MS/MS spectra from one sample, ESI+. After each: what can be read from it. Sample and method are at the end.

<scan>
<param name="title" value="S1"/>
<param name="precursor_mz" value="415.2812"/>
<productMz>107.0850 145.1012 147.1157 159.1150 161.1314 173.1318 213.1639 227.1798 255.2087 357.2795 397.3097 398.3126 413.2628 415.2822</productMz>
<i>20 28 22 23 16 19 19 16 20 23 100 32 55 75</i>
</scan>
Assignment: Ion formula C24H40NaO4+; adduct and structure open. Class: Steroids and steroid derivatives. It comes off at 366 s.
Assigned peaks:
415.2822 C24H40NaO4+ (precursor)
357.2795 C24H37O2+
227.1798 C17H23+
213.1639 C16H21+
173.1318 C13H17+
161.1314 C12H17+
159.1150 C12H15+
147.1157 C11H15+
145.1012 C11H13+
107.0850 C8H11+

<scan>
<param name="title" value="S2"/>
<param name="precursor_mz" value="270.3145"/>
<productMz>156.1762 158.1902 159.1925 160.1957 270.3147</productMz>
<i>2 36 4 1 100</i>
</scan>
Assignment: [M]+ of C18H40N, probably Dimethyldioctylammonium, CCCCCCCC[N+](C)(C)CCCCCCCC. Class: Organonitrogen compounds. It comes off at 368 s.
Chance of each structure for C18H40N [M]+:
Dimethyldioctylammonium, CCCCCCCC[N+](C)(C)CCCCCCCC, p=83%
something else, p=17%
Assigned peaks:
270.3147 C18H40N+ (precursor)
158.1902 C10H24N+

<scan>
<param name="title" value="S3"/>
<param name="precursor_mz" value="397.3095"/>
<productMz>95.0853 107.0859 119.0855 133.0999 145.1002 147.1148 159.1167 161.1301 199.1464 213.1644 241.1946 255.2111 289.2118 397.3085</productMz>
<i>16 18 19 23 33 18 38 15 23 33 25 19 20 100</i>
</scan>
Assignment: Likely formula C27H44O4 ([M+H-2H2O]+, ion C27H41O2+). Class: Steroids and steroid derivatives. It comes off at 370 s.
Assigned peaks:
397.3085 C27H41O2+ (precursor)
255.2111 C19H27+
241.1946 C18H25+
213.1644 C16H21+
199.1464 C15H19+
159.1167 C12H15+
147.1148 C11H15+
145.1002 C11H13+
133.0999 C10H13+
119.0855 C9H11+
107.0859 C8H11+
95.0853 C7H11+

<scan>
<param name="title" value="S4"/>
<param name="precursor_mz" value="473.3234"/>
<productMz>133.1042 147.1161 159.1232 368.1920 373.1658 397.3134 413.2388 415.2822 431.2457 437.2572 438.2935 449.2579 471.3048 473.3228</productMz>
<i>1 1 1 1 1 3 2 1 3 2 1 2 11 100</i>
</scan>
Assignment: Ion formula probably C27H46NaO5+. It comes off at 371 s.

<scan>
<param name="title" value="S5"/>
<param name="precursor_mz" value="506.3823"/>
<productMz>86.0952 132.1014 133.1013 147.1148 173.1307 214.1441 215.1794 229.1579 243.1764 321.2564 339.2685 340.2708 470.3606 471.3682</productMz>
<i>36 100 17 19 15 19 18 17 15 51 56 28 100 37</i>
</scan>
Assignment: [M+H]+ of C30H51NO5; probably leucinodeoxycholic acid, CC(C)CC(NC(=O)CCC(C)C1CCC2C3CCC4CC(O)CCC4(C)C3CC(O)C12C)C(=O)O or a near isomer. Class: Steroids and steroid derivatives. It comes off at 377 s.
Chance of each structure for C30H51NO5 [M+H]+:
leucinodeoxycholic acid, CC(C)CC(NC(=O)CCC(C)C1CCC2C3CCC4CC(O)CCC4(C)C3CC(O)C12C)C(=O)O, p=74%
Ile-DCA, CCC(C)C(NC(=O)CCC(C)C1CCC2C3CCC4CC(O)CCC4(C)C3CC(O)C12C)C(=O)O, p=3%
something else, p=23%
Assigned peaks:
470.3606 C30H48NO3+
229.1579 C16H21O+
215.1794 C16H23+
214.1441 C11H20NO3+
173.1307 C13H17+
147.1148 C11H15+
133.1013 C10H13+
132.1014 C6H14NO2+
86.0952 C5H12N+

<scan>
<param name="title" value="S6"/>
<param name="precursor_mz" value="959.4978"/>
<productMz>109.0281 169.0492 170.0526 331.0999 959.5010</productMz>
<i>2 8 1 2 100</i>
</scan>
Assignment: Ion formula probably C49H76NaO17+. This scan alone may not settle the call. It comes off at 400 s.
Assigned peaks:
959.5010 C49H76NaO17+ (precursor)
169.0492 C8H9O4+
109.0281 C6H5O2+

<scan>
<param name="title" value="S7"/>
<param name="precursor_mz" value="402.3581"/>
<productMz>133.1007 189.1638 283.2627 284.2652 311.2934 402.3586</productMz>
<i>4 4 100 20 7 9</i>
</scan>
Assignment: Ion formula C23H48NO4+; adduct and structure open. This scan alone may not settle the call. It comes off at 407 s.
Assigned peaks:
402.3586 C23H48NO4+ (precursor)
311.2934 C20H39O2+
283.2627 C18H35O2+
189.1638 C14H21+
133.1007 C10H13+

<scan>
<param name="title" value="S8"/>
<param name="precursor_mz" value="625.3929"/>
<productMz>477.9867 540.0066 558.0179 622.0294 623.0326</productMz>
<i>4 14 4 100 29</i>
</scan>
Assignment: Ion formula probably C34H57O10+. The call may need more than this one scan. Some main peaks are unassigned, so the spectrum may be mixed. It comes off at 407 s.

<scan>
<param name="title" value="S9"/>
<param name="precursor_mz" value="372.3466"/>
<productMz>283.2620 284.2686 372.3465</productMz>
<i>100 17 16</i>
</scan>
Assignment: [M]+ of C22H46NO3; probably 2-hexadecanoyloxyethyl-(2-hydroxyethyl)-dimethylazanium, CCCCCCCCCCCCCCCC(=O)OCC[N+](C)(C)CCO or a near isomer. It comes off at 415 s.
Chance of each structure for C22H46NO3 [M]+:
2-hexadecanoyloxyethyl-(2-hydroxyethyl)-dimethylazanium, CCCCCCCCCCCCCCCC(=O)OCC[N+](C)(C)CCO, p=82%
something else, p=18%
Assigned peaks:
372.3465 C22H46NO3+ (precursor)
283.2620 C18H35O2+

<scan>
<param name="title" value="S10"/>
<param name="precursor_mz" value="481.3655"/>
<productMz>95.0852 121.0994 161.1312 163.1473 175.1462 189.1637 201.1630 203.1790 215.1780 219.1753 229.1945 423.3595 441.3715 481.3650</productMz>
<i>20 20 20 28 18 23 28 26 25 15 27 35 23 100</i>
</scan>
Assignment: Likely formula C30H50O3 ([M+Na]+, ion C30H50NaO3+). This scan alone may not settle the call. It comes off at 441 s.
Assigned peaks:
481.3650 C30H50NaO3+ (precursor)
229.1945 C17H25+
215.1780 C16H23+
203.1790 C15H23+
201.1630 C15H21+
189.1637 C14H21+
163.1473 C12H19+
161.1312 C12H17+
95.0852 C7H11+

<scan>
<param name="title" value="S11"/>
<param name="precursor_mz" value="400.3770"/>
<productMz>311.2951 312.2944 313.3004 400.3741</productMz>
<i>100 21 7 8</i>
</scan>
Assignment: [M]+ of C24H50NO3; a weak lead is 2-hydroxyethyl-dimethyl-(2-octadecanoyloxyethyl)azanium, CCCCCCCCCCCCCCCCCC(=O)OCC[N+](C)(C)CCO or something close to it. It comes off at 461 s.
Chance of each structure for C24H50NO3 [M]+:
2-hydroxyethyl-dimethyl-(2-octadecanoyloxyethyl)azanium, CCCCCCCCCCCCCCCCCC(=O)OCC[N+](C)(C)CCO, p=59%
something else, p=41%
Assigned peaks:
400.3741 C24H50NO3+ (precursor)
311.2951 C20H39O2+

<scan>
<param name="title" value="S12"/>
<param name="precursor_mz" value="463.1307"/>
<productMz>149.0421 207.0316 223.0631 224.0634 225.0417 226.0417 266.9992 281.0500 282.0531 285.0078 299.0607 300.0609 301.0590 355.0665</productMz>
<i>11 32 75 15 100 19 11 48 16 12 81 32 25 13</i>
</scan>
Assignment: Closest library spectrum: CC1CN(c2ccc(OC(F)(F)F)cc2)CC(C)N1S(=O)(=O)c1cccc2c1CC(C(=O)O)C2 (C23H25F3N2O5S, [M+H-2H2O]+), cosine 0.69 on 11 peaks; too weak to name it. Formula: undetermined. It comes off at 467 s.

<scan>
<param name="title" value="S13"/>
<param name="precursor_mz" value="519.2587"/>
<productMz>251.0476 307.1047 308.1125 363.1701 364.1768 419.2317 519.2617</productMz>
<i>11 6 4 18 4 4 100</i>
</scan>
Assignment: Ion formula probably C32H36N2NaO3+. Another ion of the same compound would help confirm this. It comes off at 499 s.

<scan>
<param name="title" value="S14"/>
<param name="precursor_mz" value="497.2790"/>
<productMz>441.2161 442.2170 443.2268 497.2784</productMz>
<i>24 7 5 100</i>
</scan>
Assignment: Likely formula C28H43O4P ([M+Na]+, ion C28H43NaO4P+). Another ion of the same compound would help confirm this. It comes off at 500 s.
Assigned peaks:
497.2784 C28H43NaO4P+ (precursor)
443.2268 C24H37NaO4P+
441.2161 C24H35NaO4P+

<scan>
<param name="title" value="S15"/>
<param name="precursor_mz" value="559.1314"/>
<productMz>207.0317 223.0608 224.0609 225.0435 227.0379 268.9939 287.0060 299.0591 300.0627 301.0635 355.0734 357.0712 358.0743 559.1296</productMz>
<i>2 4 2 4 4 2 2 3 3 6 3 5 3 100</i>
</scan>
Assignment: Likely siloxane background ion. This scan alone may not settle the call. It comes off at 508 s.

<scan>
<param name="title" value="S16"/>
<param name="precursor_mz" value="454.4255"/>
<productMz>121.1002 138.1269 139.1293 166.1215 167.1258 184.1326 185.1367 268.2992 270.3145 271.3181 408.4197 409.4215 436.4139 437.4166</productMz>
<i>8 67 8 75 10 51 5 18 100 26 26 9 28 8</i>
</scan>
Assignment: [M+H]+ of C28H55NO3; a weak lead is 10-(octadecylamino)-10-oxodecanoic acid, CCCCCCCCCCCCCCCCCCNC(=O)CCCCCCCCC(=O)O or something close to it. Class: Fatty Acyls. It comes off at 552 s.
Chance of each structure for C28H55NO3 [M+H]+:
10-(octadecylamino)-10-oxodecanoic acid, CCCCCCCCCCCCCCCCCCNC(=O)CCCCCCCCC(=O)O, p=69%
something else, p=31%
Assigned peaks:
436.4139 C28H54NO2+
408.4197 C27H54NO+
270.3145 C18H40N+
268.2992 C18H38N+
184.1326 C10H18NO2+
166.1215 C10H16NO+
138.1269 C9H16N+
121.1002 C9H13+

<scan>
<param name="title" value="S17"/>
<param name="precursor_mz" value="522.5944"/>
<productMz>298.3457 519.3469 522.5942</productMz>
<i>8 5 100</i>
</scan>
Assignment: Ion formula C36H76N+; adduct and structure open. Class: Organonitrogen compounds. This scan alone may not settle the call. It comes off at 564 s.
Chance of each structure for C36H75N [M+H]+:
N,N-Didodecyl-1-dodecanamine, CCCCCCCCCCCCN(CCCCCCCCCCCC)CCCCCCCCCCCC, p=22%
something else, p=78%
Assigned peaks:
522.5942 C36H76N+ (precursor)
298.3457 C20H44N+

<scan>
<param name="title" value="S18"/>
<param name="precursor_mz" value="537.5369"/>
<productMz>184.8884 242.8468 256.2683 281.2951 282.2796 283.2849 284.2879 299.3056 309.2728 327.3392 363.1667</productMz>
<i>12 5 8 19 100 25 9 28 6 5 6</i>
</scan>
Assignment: [M+H]+ of C34H68N2O2; a weak lead is N-[2-(hexadecanoylamino)ethyl]hexadecanamide, CCCCCCCCCCCCCCCC(=O)NCCNC(=O)CCCCCCCCCCCCCCC or something close to it. Class: Fatty Acyls. It comes off at 565 s.
Chance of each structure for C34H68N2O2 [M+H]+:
N-[2-(hexadecanoylamino)ethyl]hexadecanamide, CCCCCCCCCCCCCCCC(=O)NCCNC(=O)CCCCCCCCCCCCCCC, p=66%
something else, p=34%
Assigned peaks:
299.3056 C18H39N2O+
282.2796 C18H36NO+
281.2951 C18H37N2+

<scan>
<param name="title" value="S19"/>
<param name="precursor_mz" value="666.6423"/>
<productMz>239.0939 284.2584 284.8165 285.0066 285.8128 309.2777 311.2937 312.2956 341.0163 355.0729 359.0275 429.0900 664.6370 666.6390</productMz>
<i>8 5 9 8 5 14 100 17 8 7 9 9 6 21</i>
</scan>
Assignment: Ion formula probably C42H84NO4+. It comes off at 577 s.
Chance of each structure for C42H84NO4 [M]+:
dimethylbis[2-(octadecanoyloxy)ethyl]azanium, CCCCCCCCCCCCCCCCCC(=O)OCC[N+](C)(C)CCOC(=O)CCCCCCCCCCCCCCCCC, p=30%
something else, p=70%
Assigned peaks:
311.2937 C20H39O2+
309.2777 C20H37O2+
284.2584 C17H34NO2+

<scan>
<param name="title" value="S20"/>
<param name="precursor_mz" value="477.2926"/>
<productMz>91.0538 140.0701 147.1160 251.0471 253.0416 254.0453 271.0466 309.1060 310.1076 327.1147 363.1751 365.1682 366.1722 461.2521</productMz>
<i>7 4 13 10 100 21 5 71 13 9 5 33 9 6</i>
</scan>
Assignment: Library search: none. Formula: undetermined. By mass alone: 147.1160 C11H15+, 91.0538 C7H7+. It comes off at 586 s.

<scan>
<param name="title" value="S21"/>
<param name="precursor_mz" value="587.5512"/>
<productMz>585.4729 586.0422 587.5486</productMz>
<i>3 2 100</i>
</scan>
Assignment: Likely inorganic or metal-containing ion. This scan alone may not settle the call. It comes off at 589 s.

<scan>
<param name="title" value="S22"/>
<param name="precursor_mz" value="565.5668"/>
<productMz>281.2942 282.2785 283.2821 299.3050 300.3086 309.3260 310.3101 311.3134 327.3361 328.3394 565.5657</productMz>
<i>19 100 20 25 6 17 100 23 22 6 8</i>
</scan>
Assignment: [M+H]+ of C36H72N2O2; probably N-[2-(hexadecanoylamino)ethyl]octadecanamide, CCCCCCCCCCCCCCCCCC(=O)NCCNC(=O)CCCCCCCCCCCCCCC or a near isomer. Class: Fatty Acyls. It comes off at 593 s.
Chance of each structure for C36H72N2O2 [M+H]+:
N-[2-(hexadecanoylamino)ethyl]octadecanamide, CCCCCCCCCCCCCCCCCC(=O)NCCNC(=O)CCCCCCCCCCCCCCC, p=73%
something else, p=27%
Assigned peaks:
565.5657 C36H73N2O2+ (precursor)
327.3361 C20H43N2O+
310.3101 C20H40NO+
309.3260 C20H41N2+
299.3050 C18H39N2O+
282.2785 C18H36NO+
281.2942 C18H37N2+

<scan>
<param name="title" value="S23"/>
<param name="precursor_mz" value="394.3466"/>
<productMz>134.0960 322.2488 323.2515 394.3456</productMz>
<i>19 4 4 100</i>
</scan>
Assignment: [M+H]+ of C28H43N, probably DODPA, CC(C)(C)CC(C)(C)c1ccc(Nc2ccc(C(C)(C)CC(C)(C)C)cc2)cc1. Class: Benzene and substituted derivatives. It comes off at 596 s.
Chance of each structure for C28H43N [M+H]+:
DODPA, CC(C)(C)CC(C)(C)c1ccc(Nc2ccc(C(C)(C)CC(C)(C)C)cc2)cc1, p=71%
CCCCCC(C)(C)c1ccc(Nc2ccc(C(C)(C)CCCCC)cc2)cc1, p=12%
CCC(C)(C)C(C)(C)c1ccc(Nc2ccc(C(C)(C)C(C)(C)CC)cc2)cc1, p=4%
something else, p=13%
Assigned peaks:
394.3456 C28H44N+ (precursor)
322.2488 C23H32N+ (piece *C(C)(C)c1ccc(Nc2ccc(C(C)(C)CC(C)(C)C)cc2)cc1)
134.0960 C9H12N+

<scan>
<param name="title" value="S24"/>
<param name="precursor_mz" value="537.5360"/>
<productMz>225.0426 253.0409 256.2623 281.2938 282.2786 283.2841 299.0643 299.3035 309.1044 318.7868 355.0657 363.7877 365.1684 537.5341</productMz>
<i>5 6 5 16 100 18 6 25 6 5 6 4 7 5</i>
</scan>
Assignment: [M+H]+ of C34H68N2O2; a weak lead is N-[2-(hexadecanoylamino)ethyl]hexadecanamide, CCCCCCCCCCCCCCCC(=O)NCCNC(=O)CCCCCCCCCCCCCCC or something close to it. Class: Fatty Acyls. It comes off at 598 s.
Chance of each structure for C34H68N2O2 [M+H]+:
N-[2-(hexadecanoylamino)ethyl]hexadecanamide, CCCCCCCCCCCCCCCC(=O)NCCNC(=O)CCCCCCCCCCCCCCC, p=63%
something else, p=37%
Assigned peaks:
537.5341 C34H69N2O2+ (precursor)
299.3035 C18H39N2O+
282.2786 C18H36NO+
281.2938 C18H37N2+
256.2623 C16H34NO+

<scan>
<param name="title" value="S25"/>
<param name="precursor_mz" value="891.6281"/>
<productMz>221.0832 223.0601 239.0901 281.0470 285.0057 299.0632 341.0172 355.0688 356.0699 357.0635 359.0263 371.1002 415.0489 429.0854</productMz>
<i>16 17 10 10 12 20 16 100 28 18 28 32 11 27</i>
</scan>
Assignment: Likely siloxane background ion. It comes off at 624 s.

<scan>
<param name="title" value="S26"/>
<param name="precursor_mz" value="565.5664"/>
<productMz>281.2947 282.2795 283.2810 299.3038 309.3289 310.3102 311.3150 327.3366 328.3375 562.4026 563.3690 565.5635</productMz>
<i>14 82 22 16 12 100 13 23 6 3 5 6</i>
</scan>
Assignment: [M+H]+ of C36H72N2O2; probably N-[2-(hexadecanoylamino)ethyl]octadecanamide, CCCCCCCCCCCCCCCCCC(=O)NCCNC(=O)CCCCCCCCCCCCCCC or a near isomer. Class: Fatty Acyls. It comes off at 627 s.
Chance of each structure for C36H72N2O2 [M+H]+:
N-[2-(hexadecanoylamino)ethyl]octadecanamide, CCCCCCCCCCCCCCCCCC(=O)NCCNC(=O)CCCCCCCCCCCCCCC, p=73%
something else, p=27%
Assigned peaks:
565.5635 C36H73N2O2+ (precursor)
327.3366 C20H43N2O+
310.3102 C20H40NO+
299.3038 C18H39N2O+
282.2795 C18H36NO+
281.2947 C18H37N2+

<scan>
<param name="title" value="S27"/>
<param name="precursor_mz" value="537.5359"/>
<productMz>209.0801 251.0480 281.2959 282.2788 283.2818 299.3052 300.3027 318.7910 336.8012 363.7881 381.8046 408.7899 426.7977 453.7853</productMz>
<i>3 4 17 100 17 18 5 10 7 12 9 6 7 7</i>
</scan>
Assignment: [M+H]+ of C34H68N2O2; a weak lead is N-[2-(hexadecanoylamino)ethyl]hexadecanamide, CCCCCCCCCCCCCCCC(=O)NCCNC(=O)CCCCCCCCCCCCCCC or something close to it. Class: Fatty Acyls. It comes off at 631 s.
Chance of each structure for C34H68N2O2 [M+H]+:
N-[2-(hexadecanoylamino)ethyl]hexadecanamide, CCCCCCCCCCCCCCCC(=O)NCCNC(=O)CCCCCCCCCCCCCCC, p=65%
something else, p=35%
Assigned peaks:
299.3052 C18H39N2O+
282.2788 C18H36NO+
281.2959 C18H37N2+

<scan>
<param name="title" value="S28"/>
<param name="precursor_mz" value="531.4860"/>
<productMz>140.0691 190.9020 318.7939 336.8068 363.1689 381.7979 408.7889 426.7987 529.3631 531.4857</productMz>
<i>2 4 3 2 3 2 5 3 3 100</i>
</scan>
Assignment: Ion formula C32H64N2NaO2+; adduct and structure open. Another ion of the same compound would help confirm this. It comes off at 640 s.

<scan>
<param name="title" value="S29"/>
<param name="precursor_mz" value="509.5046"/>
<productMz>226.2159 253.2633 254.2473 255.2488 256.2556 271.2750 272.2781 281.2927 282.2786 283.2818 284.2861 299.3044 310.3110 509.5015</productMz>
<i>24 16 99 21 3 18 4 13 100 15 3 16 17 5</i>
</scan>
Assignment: [M+H]+ of C32H64N2O2; a weak lead is N-[2-(tetradecanoylamino)ethyl]hexadecanamide, CCCCCCCCCCCCCCCC(=O)NCCNC(=O)CCCCCCCCCCCCC or something close to it. Class: Fatty Acyls. It comes off at 641 s.
Chance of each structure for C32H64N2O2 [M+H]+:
N-[2-(tetradecanoylamino)ethyl]hexadecanamide, CCCCCCCCCCCCCCCC(=O)NCCNC(=O)CCCCCCCCCCCCC, p=50%
something else, p=50%
Assigned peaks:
509.5015 C32H65N2O2+ (precursor)
310.3110 C20H40NO+
299.3044 C18H39N2O+
282.2786 C18H36NO+
281.2927 C18H37N2+
271.2750 C16H35N2O+
254.2473 C16H32NO+
253.2633 C16H33N2+
226.2159 C14H28NO+

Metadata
Sample origin: Acinonyx jubatus
MS platform: maXis
Method: C18 UHPLC, maXis Q-TOF, positive mode
Treatment: beef-only diet
Material: feces
Extract: 50% methanol
Project: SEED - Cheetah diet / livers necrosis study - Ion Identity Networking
Tags: cheetah, liver, diet, food, fecal
